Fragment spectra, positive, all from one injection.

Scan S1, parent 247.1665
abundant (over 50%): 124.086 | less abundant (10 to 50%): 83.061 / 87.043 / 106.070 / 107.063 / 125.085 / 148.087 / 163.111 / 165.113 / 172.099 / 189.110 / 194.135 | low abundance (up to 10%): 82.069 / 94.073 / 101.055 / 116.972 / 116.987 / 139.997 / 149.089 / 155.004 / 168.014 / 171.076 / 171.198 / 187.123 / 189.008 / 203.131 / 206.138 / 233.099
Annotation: Ion formula probably C12H19N6+. A better scan would help confirm this. RT = 439 s.
Assigned peaks: 83.061 C4H7N2+; 124.086 C6H10N3+; 148.087 C8H10N3+ (C4H9N3 lost); 165.113 C8H13N4+ (C4H6N2 lost); 203.131 C11H15N4+ (CH4N2 lost); 206.138 C10H16N5+ (C2H3N lost)

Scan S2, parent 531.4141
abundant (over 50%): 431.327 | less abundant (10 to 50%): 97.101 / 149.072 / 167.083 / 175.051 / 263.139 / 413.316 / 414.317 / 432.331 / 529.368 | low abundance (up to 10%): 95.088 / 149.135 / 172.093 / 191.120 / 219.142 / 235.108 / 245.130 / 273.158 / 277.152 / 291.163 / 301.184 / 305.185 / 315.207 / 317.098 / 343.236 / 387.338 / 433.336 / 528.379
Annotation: Likely formula C32H54N2O4 ([M+H]+, ion C32H55N2O4+). RT = 522 s.
Assigned peaks: 97.101 C7H13+; 149.072 C8H9N2O+; 149.135 C11H17+; 167.083 C8H11N2O2+; 175.051 C9H7N2O2+; 191.120 C11H15N2O+; 235.108 C12H15N2O3+; 245.130 C14H17N2O2+; 263.139 C14H19N2O3+; 273.158 C16H21N2O2+; 277.152 C15H21N2O3+; 301.184 C19H25O3+; 305.185 C17H25N2O3+; 315.207 C19H27N2O2+; 343.236 C21H31N2O2+; 387.338 C25H43N2O+

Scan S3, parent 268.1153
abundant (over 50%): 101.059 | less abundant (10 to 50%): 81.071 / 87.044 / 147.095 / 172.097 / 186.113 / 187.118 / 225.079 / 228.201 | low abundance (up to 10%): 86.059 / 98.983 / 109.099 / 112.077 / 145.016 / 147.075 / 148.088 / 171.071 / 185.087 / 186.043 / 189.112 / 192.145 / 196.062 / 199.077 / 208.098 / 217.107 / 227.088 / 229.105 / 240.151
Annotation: Low-mass fragments fit 87.044 C4H7O2+, 86.059 C4H8NO+, 81.071 C6H9+. RT = 518 s

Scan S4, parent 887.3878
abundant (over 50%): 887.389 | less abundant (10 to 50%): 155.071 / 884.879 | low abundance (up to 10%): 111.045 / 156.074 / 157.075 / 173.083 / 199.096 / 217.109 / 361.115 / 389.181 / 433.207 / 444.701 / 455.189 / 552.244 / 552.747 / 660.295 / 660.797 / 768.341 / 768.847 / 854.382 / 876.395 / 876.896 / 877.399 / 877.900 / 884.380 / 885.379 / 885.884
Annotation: Likely formula C40H64O20 ([M+Na]+, ion C40H64NaO20+). This ion alone may not settle the call. RT = 429 s.
Assigned peaks: 111.045 C6H7O2+; 155.071 C8H11O3+; 173.083 C8H13O4+; 217.109 C10H17O5+; 887.389 precursor

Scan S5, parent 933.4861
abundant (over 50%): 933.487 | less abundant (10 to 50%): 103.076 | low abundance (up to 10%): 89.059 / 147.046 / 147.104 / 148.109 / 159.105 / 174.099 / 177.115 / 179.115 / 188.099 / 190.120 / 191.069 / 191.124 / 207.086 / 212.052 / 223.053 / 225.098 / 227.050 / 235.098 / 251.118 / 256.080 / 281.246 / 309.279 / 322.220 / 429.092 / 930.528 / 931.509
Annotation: Low-mass fragments fit 89.059 C4H9O2+. Often a marker: 89.059 (polyethylene glycol unit); isomers are possible. RT = 503 s

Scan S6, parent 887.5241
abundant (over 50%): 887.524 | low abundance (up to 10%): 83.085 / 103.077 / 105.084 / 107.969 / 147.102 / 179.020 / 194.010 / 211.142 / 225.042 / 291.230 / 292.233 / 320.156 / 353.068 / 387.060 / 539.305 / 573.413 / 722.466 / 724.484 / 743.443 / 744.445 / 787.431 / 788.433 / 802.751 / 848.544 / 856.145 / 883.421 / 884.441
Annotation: Low-mass fragments fit 103.077 C5H11O2+, 83.085 C6H11+. RT = 477 s

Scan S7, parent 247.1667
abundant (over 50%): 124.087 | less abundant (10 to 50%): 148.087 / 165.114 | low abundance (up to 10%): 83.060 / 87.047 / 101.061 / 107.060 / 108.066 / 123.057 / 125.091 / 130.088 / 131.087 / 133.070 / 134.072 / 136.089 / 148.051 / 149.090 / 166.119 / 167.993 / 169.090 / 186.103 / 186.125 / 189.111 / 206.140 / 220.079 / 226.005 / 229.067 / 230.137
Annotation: Ion formula probably C12H19N6+. RT = 533 s.
Assigned peaks: 107.060 C6H7N2+; 124.087 C6H10N3+; 148.087 C8H10N3+ (C4H9N3 lost); 165.114 C8H13N4+ (C4H6N2 lost)

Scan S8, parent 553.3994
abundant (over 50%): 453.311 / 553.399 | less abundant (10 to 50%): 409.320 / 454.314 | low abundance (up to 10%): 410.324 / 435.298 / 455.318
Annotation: Ion formula probably C32H54N2NaO4+. This ion alone may not settle the call. RT = 534 s

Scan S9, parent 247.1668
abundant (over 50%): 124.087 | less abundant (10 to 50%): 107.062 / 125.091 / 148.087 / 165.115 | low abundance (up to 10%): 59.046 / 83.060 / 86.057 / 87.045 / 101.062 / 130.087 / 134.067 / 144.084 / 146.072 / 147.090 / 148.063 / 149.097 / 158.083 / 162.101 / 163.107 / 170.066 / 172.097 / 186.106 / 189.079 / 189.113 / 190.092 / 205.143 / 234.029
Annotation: Ion formula probably C12H19N6+. RT = 501 s.
Assigned peaks: 83.060 C4H7N2+; 107.062 C6H7N2+; 124.087 C6H10N3+; 146.072 C8H8N3+; 148.063 C6H6N5+ (C6H13N lost); 148.087 C8H10N3+ (C4H9N3 lost); 165.115 C8H13N4+ (C4H6N2 lost); 189.113 C10H13N4+ (C2H6N2 lost); 205.143 C11H17N4+ (CH2N2 lost)

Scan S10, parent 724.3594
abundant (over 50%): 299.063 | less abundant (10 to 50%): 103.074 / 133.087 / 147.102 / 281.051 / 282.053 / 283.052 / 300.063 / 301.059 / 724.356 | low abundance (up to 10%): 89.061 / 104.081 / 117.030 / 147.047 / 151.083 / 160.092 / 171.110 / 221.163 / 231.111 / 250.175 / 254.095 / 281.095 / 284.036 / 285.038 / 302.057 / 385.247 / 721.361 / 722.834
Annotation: Low-mass fragments fit 104.081 C3H10N3O+, 89.061 C4H9O2+. RT = 488 s

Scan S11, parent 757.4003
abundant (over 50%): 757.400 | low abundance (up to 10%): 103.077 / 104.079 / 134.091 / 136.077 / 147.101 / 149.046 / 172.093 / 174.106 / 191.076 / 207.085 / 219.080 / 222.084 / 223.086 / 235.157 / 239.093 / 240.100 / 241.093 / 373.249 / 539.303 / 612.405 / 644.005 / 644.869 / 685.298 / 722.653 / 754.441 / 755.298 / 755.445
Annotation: Low-mass fragments fit 103.077 C5H11O2+. RT = 478 s

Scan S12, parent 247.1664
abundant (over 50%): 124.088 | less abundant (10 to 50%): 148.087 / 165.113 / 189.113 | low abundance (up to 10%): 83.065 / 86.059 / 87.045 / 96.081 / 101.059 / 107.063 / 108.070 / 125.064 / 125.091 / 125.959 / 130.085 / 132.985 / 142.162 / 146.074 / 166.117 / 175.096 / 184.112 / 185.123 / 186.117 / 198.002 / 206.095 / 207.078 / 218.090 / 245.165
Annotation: Ion formula probably C16H23O2+. A better scan would help confirm this. RT = 470 s.
Assigned peaks: 87.045 C4H7O2+; 101.059 C5H9O2+

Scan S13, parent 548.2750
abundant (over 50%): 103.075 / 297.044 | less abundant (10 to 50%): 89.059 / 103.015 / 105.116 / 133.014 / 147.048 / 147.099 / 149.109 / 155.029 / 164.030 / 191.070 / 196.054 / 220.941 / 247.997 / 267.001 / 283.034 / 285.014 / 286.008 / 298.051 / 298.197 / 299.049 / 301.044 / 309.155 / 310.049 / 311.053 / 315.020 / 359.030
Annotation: Low-mass fragments fit 89.059 C4H9O2+. Often a marker: 89.059 (polyethylene glycol unit); isomers are possible. RT = 444 s

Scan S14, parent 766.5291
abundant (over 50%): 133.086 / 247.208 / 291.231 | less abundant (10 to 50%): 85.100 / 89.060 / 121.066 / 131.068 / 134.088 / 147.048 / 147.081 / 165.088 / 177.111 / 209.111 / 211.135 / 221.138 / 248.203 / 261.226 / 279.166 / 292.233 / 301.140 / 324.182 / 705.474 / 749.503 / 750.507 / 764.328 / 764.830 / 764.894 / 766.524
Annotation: Tentatively CCCCCCCCCc1ccc(OCCOCCOCCOCCOCCOCCOCCOCCOCCOCCOCCOCCO)cc1 (C39H72O13, [M+NH4]+). RT = 426 s.
Assigned peaks: 85.100 C6H13+; 89.060 C4H9O2+; 121.066 C8H9O+; 133.086 C6H13O3+; 147.081 C10H11O+; 177.111 C8H17O4+; 221.138 C10H21O5+; 247.208 C17H27O+; 248.203 C16H26NO+; 291.231 C19H31O2+; 324.182 C17H26NO5+; 705.474 C37H69O12+ (C2H7NO lost); 749.503 C39H73O13+ (NH3 lost); 750.507 C38H72NO13+ (CH4 lost); 766.524 precursor
Possible structures for C39H72O13 [M+NH4]+ (probability): CCCCCCCCCc1ccc(OCCOCCOCCOCCOCCOCCOCCOCCOCCOCCOCCOCCO)cc1 0.69; something else 0.31

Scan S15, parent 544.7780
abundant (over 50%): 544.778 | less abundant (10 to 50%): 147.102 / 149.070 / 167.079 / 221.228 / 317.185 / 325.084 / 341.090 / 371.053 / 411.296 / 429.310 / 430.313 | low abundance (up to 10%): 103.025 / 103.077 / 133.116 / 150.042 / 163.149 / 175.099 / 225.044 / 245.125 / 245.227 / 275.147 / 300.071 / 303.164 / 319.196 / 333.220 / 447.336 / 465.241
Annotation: Low-mass fragments fit 163.149 C12H19+, 103.077 C5H11O2+. RT = 495 s

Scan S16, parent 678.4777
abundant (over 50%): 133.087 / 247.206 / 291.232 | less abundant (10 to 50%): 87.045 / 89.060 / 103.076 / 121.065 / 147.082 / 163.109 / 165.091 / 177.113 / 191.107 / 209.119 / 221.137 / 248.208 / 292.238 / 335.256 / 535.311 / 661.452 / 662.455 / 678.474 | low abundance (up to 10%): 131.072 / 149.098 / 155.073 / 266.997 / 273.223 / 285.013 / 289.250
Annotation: [M+NH4]+ of C35H64O11; a weak lead is CCCCCCCCCc1ccc(OCCOCCOCCOCCOCCOCCOCCOCCOCCOCCO)cc1 or something close to it. RT = 427 s.
Assigned peaks: 87.045 C4H7O2+; 89.060 C4H9O2+; 103.076 C5H11O2+; 121.065 C8H9O+; 131.072 C6H11O3+; 133.087 C6H13O3+; 147.082 C10H11O+; 149.098 C10H13O+; 165.091 C10H13O2+; 177.113 C8H17O4+; 191.107 C12H15O2+; 209.119 C12H17O3+; 221.137 C10H21O5+; 247.206 C17H27O+; 266.997 C7H7O11+; 273.223 C19H29O+; 289.250 C20H33O+; 291.232 C19H31O2+; 335.256 C21H35O3+; 535.311 C26H47O11+; 661.452 C35H65O11+ (NH3 lost); 678.474 precursor
Possible structures for C35H64O11 [M+NH4]+ (probability): CCCCCCCCCc1ccc(OCCOCCOCCOCCOCCOCCOCCOCCOCCOCCO)cc1 0.27; CCCCCCC(C)(C)c1ccc(OCCOCCOCCOCCOCCOCCOCCOCCOCCOCCO)cc1 0.16; CC(C)CC(C)CC(C)c1ccc(OCCOCCOCCOCCOCCOCCOCCOCCOCCOCCO)cc1 0.04; something else 0.53

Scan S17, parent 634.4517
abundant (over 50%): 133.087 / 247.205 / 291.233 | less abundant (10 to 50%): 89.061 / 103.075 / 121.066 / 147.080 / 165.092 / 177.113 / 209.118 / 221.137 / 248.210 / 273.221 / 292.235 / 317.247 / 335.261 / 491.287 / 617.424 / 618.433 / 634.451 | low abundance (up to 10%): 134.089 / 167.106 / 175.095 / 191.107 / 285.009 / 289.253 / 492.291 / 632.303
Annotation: Tentatively Nonoxynol-9, CCCCCCCCCc1ccc(OCCOCCOCCOCCOCCOCCOCCOCCOCCO)cc1 (C33H60O10, [M+NH4]+). Class: Phenol ethers. RT = 428 s.
Assigned peaks: 89.061 C4H9O2+; 103.075 C5H11O2+; 121.066 C8H9O+; 133.087 C6H13O3+; 147.080 C10H11O+; 165.092 C10H13O2+; 167.106 C10H15O2+; 175.095 C8H15O4+; 177.113 C8H17O4+; 191.107 C12H15O2+; 209.118 C12H17O3+; 221.137 C10H21O5+; 247.205 C17H27O+; 273.221 C19H29O+; 289.253 C20H33O+; 291.233 C19H31O2+; 317.247 C21H33O2+; 335.261 C21H35O3+; 491.287 C24H43O10+; 617.424 C33H61O10+ (NH3 lost); 634.451 precursor
Possible structures for C33H60O10 [M+NH4]+ (probability): Nonoxynol-9, CCCCCCCCCc1ccc(OCCOCCOCCOCCOCCOCCOCCOCCOCCO)cc1 0.53; CCC(C)CCC(CC)c1ccc(OCCOCCOCCOCCOCCOCCOCCOCCOCCO)cc1 0.07; CCC(C)CC(C)(CC)c1ccc(OCCOCCOCCOCCOCCOCCOCCOCCOCCO)cc1 0.06; CCCCCCC(C)(C)c1ccc(OCCOCCOCCOCCOCCOCCOCCOCCOCCO)cc1 0.05; something else 0.29

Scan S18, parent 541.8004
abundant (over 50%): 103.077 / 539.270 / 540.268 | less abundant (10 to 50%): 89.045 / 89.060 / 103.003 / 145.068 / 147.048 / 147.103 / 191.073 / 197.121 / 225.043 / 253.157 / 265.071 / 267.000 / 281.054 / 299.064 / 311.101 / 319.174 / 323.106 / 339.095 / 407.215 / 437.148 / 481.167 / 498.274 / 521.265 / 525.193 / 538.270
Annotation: Low-mass fragments fit 103.003 C3H3O4+, 89.060 C4H9O2+. Often a marker: 89.060 (polyethylene glycol unit); isomers are possible. RT = 495 s

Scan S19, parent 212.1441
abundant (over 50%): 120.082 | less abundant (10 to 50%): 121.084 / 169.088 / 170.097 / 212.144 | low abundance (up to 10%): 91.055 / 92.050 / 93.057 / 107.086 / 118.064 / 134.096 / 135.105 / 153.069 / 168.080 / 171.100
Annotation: Tentatively N-phenyl-4-propan-2-ylaniline, CC(C)c1ccc(Nc2ccccc2)cc1 (C15H17N, [M+H]+). Class: Benzene and substituted derivatives. RT = 430 s.
Assigned peaks: 92.050 C6H6N+; 120.082 C8H10N+ (C7H8 lost); 153.069 C12H9+ (C3H9N lost); 168.080 C12H10N+ (C3H8 lost); 170.097 C12H12N+ (C3H6 lost); 212.144 precursor
Possible structures for C15H17N [M+H]+ (probability): N-phenyl-4-propan-2-ylaniline, CC(C)c1ccc(Nc2ccccc2)cc1 0.67; something else 0.33

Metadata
Instrument: maXis
Sample metadata: run type: blank; method: C18 reversed phase, positive mode, LC-MS/MS, maXis Impact
Data set: Swab background analysis of catchall buccal swabs
MassIVE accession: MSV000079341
